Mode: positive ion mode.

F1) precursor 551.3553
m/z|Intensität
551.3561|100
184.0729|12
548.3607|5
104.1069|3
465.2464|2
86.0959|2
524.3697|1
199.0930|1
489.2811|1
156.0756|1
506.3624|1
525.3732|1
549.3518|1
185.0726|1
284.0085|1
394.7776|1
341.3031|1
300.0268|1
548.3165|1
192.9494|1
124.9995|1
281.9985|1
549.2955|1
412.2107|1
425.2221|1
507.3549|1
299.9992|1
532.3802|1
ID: Small ions: 104.1069 C5H14NO+, 86.0959 C5H12N+. Commonly read as 104.1069 (choline), though other structures fit. Formula: undetermined. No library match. Observed at 555 s.

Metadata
Organism: Mus musculus
Instrument: maXis
Project: CalTech murine model autism study
Tags: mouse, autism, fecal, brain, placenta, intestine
